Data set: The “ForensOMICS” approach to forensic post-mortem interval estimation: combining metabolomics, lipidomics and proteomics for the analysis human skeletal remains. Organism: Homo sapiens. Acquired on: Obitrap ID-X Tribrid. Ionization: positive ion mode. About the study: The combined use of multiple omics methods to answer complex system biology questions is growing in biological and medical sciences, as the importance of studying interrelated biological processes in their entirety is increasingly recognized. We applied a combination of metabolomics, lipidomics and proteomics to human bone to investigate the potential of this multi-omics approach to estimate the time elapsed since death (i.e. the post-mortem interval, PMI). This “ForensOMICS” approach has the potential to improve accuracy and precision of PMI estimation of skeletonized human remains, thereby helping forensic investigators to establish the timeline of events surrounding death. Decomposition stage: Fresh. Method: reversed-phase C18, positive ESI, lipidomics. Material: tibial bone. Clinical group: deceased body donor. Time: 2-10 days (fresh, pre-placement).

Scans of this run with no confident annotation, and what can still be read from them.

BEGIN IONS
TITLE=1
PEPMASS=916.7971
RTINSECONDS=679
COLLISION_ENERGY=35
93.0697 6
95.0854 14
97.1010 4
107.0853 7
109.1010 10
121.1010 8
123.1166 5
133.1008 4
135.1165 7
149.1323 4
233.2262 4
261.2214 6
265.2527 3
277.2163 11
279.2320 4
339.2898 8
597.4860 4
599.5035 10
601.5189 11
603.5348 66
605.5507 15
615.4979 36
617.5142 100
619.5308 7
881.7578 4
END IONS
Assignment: Best ion formula, uncertain: C57H106NO7+.
Assigned peaks: 881.7578: C57H101O6+ (loss of H2O + NH3); 619.5308: C39H71O5+; 617.5142: C39H69O5+; 615.4979: C39H67O5+; 605.5507: C39H73O4+; 603.5348: C39H71O4+; 601.5189: C39H69O4+; 599.5035: C39H67O4+; 339.2898: C21H39O3+; 277.2163: C18H29O2+; 261.2214: C18H29O+; 233.2262: C17H29+; 135.1165: C10H15+; 123.1166: C9H15+; 121.1010: C9H13+; 109.1010: C8H13+; 107.0853: C8H11+; 95.0854: C7H11+; 93.0697: C7H9+

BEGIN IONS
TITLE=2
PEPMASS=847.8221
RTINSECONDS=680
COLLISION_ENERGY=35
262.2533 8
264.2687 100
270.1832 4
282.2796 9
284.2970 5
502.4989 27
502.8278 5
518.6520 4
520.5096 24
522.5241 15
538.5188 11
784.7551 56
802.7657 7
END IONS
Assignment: Best ion formula, uncertain: C54H107N2O4+. The spectrum may be mixed.
Assigned peaks: 802.7657: C52H100NO4+ (loss of C2H7N); 784.7551: C52H98NO3+ (loss of C2H9NO); 538.5188: C34H68NO3+; 522.5241: C34H68NO2+; 520.5096: C34H66NO2+; 502.4989: C34H64NO+; 282.2796: C18H36NO+; 264.2687: C18H34N+; 262.2533: C18H32N+
Candidates for C54H103NO4 [M+NH4]+, with the chance of each: 0.18 CCCCCCCCC=CCCCCCCCCCC(=O)OCC(NC(=O)CCCCCCCCCCCCCCC)C(O)C=CCCCCCCCCCCCCC (in silico); 0.82 other

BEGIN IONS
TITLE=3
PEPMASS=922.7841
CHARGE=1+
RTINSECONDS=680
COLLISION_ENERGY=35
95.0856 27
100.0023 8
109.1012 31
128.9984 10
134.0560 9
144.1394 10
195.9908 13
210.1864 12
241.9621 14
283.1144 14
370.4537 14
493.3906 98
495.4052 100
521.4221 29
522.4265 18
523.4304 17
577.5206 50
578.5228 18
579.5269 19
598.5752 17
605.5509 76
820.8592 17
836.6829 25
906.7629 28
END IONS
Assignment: Best ion formula, uncertain: C59H104NO6+. A better scan would help confirm this.
Assigned peaks: 906.7629: C59H102O6+•; 605.5509: C39H73O4+; 598.5752: C37H76NO4+; 522.4265: C32H58O5+•; 521.4221: C35H55NO2+•; 495.4052: C30H55O5+; 493.3906: C33H51NO2+•; 109.1012: C8H13+; 95.0856: C7H11+
